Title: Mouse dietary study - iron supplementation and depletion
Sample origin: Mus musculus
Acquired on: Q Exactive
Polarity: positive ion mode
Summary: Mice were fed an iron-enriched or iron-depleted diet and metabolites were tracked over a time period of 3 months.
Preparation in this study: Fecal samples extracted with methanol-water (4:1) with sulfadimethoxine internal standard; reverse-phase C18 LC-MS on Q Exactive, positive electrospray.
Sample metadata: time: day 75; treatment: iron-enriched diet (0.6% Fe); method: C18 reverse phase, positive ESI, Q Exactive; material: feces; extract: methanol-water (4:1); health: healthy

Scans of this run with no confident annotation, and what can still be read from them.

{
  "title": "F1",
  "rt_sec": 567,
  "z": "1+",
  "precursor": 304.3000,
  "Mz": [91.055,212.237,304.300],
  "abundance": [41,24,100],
  "ann": ["C7H7+","C14H30N+ (loss of C7H8)","precursor"]
}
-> [M]+ of C21H38N: Benzododecinium, CCCCCCCCCCCC[N+](C)(C)Cc1ccccc1, or an isomer much like it. Likely class: Benzene and substituted derivatives. Confidence 0.97.
Structure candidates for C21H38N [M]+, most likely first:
  0.97 Benzododecinium, CCCCCCCCCCCC[N+](C)(C)Cc1ccccc1
  0.03 not listed

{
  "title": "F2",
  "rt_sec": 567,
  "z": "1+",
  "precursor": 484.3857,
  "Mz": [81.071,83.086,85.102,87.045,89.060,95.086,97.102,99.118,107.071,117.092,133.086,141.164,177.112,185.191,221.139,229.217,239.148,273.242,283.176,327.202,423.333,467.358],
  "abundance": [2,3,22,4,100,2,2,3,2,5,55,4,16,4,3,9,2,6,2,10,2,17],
  "ann": ["","","C6H13+","C4H7O2+","C4H9O2+","","","","","C6H13O2+","C6H13O3+","C10H21+","C8H17O4+","","","C14H29O2+","","","","C14H31O8+","","C24H51O8+ (loss of NH3)"]
}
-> [M+NH4]+ of C24H50O8; a weak lead is CCCCCCCCCCOCCOCCOCCOCCOCCOCCOCCO or something close to it. Likely class: Organooxygen compounds. Confidence 0.66.
Structure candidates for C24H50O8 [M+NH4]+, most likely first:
  0.66 CCCCCCCCCCOCCOCCOCCOCCOCCOCCOCCO
  0.34 not listed

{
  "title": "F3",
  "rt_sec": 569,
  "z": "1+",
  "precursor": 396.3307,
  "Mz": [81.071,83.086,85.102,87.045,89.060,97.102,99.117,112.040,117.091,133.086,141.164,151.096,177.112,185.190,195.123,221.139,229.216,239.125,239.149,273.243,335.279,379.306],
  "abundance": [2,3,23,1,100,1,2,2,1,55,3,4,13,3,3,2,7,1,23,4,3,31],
  "ann": ["","","C6H13+","","C4H9O2+","","","","","C6H13O3+","","C6H15O4+","C8H17O4+","","","","","","C10H23O6+","","","C20H43O6+ (loss of NH3)"]
}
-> [M+NH4]+ of C20H42O6; a weak lead is 2-[2-[2-[2-(2-decoxyethoxy)ethoxy]ethoxy]ethoxy]ethanol, CCCCCCCCCCOCCOCCOCCOCCOCCO or something close to it. Likely class: Organooxygen compounds. Confidence 0.56.
Structure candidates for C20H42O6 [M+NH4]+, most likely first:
  0.56 2-[2-[2-[2-(2-decoxyethoxy)ethoxy]ethoxy]ethoxy]ethanol, CCCCCCCCCCOCCOCCOCCOCCOCCO
  0.06 CCCCC(C)CCCCOCCOCCOCCOCCOCCO
  0.04 CCCCCC(CCC)COCCOCCOCCOCCOCCO
  0.34 not listed

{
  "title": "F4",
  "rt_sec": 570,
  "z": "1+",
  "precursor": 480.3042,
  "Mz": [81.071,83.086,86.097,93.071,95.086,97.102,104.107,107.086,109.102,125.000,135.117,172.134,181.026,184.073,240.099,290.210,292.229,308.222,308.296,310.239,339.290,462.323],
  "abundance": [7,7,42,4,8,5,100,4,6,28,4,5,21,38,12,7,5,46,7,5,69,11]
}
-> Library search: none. No formula scored well. Fragments with one fitting formula: 109.102 C8H13+, 104.107 C5H14NO+, 97.102 C7H13+, 95.086 C7H11+, 86.097 C5H12N+, 83.086 C6H11+, 81.071 C6H9+.

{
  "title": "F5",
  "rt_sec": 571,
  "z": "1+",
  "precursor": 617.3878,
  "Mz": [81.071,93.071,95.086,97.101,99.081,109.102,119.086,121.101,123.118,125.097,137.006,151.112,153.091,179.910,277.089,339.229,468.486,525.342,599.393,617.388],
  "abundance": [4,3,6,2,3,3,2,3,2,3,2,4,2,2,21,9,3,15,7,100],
  "ann": ["C6H9+","C7H9+","C7H11+","C7H13+","C6H11O+","C8H13+","C9H11+","C9H13+","C9H15+","C8H13O+","","C10H15O+","C9H13O2+","","C9H18NaO8+","","","","","precursor"]
}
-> Tentative composition C30H58NaO11+. This scan alone may not settle the call. Confidence 0.72.

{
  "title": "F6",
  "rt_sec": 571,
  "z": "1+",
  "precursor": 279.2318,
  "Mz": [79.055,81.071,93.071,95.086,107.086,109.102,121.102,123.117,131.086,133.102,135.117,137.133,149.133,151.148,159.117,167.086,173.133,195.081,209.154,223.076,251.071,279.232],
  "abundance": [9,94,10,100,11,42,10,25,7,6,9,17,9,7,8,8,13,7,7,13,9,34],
  "ann": ["C6H7+","C6H9+","C7H9+","C7H11+","C8H11+","C8H13+","C9H13+","C9H15+","C10H11+","C10H13+","C10H15+","C10H17+","C11H17+","C11H19+","","","","","C13H21O2+ (loss of C5H10)","","","precursor"]
}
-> Likely the lipid FA 18:3 (C18H30O2, [M+H]+). Confidence 0.83.

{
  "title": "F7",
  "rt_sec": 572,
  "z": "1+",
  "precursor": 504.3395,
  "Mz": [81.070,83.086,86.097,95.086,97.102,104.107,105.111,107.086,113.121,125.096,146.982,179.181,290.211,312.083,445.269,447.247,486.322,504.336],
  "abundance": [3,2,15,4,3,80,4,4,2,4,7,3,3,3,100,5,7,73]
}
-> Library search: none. No formula scored well. Losses from the precursor: C3H9N to 445.269. Fragments with one fitting formula: 104.107 C5H14NO+, 86.097 C5H12N+.

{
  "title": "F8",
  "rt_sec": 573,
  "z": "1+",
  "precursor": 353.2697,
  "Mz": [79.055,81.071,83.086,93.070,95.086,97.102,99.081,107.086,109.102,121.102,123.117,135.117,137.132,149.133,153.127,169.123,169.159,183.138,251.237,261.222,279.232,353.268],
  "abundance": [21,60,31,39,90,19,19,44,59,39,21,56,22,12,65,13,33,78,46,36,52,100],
  "ann": ["C6H7+","C6H9+","C6H11+","C7H9+","C7H11+","C7H13+","C6H11O+","C8H11+","C8H13+","C9H13+","C9H15+","C10H15+","C10H17+","C11H17+","C10H17O+","C10H17O2+","C11H21O+","C11H19O2+","C17H31O+","C18H29O+ (loss of C3H8O3)","C18H31O2+ (loss of C3H6O2)","precursor"]
}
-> A weak lead: MG 18:2;O, C21H38O5, [M+H-H2O]+. Confidence 0.55.

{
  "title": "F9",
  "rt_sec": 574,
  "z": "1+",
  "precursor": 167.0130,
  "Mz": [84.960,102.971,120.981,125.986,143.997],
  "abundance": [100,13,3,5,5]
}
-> Reads as inorganic or metal-containing ion. Confidence 0.80.

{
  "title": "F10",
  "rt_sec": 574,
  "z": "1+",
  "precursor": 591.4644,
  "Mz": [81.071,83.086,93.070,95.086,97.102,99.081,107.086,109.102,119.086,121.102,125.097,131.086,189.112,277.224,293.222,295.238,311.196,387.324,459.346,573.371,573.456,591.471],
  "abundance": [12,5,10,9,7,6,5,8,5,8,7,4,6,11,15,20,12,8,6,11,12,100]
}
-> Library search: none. No formula scored well. Losses from the precursor: H2O to 573.456. Fragments with one fitting formula: 131.086 C10H11+, 125.097 C8H13O+, 121.102 C9H13+, 119.086 C9H11+, 109.102 C8H13+, 107.086 C8H11+, 97.102 C7H13+, 95.086 C7H11+, 93.070 C7H9+, 83.086 C6H11+, 81.071 C6H9+.

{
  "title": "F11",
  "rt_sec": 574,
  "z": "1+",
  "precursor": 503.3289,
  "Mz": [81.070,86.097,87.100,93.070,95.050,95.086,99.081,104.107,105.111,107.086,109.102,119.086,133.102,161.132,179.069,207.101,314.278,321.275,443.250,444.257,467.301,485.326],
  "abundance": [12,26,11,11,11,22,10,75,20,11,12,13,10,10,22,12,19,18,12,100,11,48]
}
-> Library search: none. No formula scored well. Losses from the precursor: C3H9N to 444.257. Fragments with one fitting formula: 133.102 C10H13+, 119.086 C9H11+, 109.102 C8H13+, 107.086 C8H11+, 104.107 C5H14NO+, 99.081 C6H11O+, 95.086 C7H11+, 95.050 C6H7O+, 93.070 C7H9+, 86.097 C5H12N+, 81.070 C6H9+.

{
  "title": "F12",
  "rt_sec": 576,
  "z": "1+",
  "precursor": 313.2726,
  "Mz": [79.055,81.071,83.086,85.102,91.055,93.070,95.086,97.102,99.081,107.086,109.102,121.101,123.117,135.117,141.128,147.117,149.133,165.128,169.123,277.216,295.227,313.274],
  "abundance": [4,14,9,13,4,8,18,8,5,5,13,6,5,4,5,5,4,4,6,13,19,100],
  "ann": ["C6H7+","C6H9+","C6H11+","C6H13+","C7H7+","C7H9+","C7H11+","C7H13+","C6H11O+","C8H11+","C8H13+","C9H13+","C9H15+","C10H15+","C9H17O+","C11H15+","C11H17+","C11H17O+","C10H17O2+","","","precursor"]
}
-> Ion formula C19H37O3+; adduct and structure open. Confidence 0.95.

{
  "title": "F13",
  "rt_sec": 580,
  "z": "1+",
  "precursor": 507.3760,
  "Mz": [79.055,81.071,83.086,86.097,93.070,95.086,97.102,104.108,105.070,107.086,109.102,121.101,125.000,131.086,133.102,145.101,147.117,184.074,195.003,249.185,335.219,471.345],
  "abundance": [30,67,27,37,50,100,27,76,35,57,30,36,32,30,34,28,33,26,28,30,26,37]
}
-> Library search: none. No formula scored well. Fragments with one fitting formula: 147.117 C11H15+, 145.101 C11H13+, 133.102 C10H13+, 131.086 C10H11+, 121.101 C9H13+, 109.102 C8H13+, 107.086 C8H11+, 105.070 C8H9+, 104.108 C5H14NO+, 97.102 C7H13+, 95.086 C7H11+, 93.070 C7H9+, 86.097 C5H12N+, 83.086 C6H11+, 81.071 C6H9+, 79.055 C6H7+.

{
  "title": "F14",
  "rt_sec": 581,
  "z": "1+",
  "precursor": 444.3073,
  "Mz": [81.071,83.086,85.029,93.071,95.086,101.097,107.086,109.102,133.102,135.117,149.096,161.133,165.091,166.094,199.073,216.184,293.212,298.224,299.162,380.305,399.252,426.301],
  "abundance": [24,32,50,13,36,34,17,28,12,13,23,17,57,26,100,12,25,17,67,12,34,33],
  "ann": ["C6H9+","C6H11+","C4H5O2+","C7H9+","C7H11+","C6H13O+","C8H11+","C8H13+","C10H13+","C10H15+","C10H13O+","C12H17+","C10H13O2+","","C6H16O5P+","","C18H29O3+","","C12H28O6P+","","C18H40O7P+ (loss of C2H7N)","C20H45NO6P+ (loss of H2O)"]
}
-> Tentative composition C20H47NO7P+. This scan alone may not settle the call. Confidence 0.81.

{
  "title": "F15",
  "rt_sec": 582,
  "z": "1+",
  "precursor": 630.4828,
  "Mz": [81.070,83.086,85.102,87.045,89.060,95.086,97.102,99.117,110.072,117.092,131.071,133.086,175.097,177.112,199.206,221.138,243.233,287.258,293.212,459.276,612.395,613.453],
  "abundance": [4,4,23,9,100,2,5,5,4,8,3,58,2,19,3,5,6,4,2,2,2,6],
  "ann": ["","","C6H13+","C4H7O2+","C4H9O2+","","C7H13+","C7H15+","","C6H13O2+","","C6H13O3+","","C8H17O4+","","C10H21O5+","C15H31O2+","","","","","C31H65O11+ (loss of NH3)"]
}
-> [M+NH4]+ of C31H64O11; a weak lead is CCCCCCCCCCCOCCOCCOCCOCCOCCOCCOCCOCCOCCOCCO or something close to it. Likely class: Organooxygen compounds. Confidence 0.57.
Structure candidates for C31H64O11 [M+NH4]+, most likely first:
  0.57 CCCCCCCCCCCOCCOCCOCCOCCOCCOCCOCCOCCOCCOCCO
  0.43 not listed
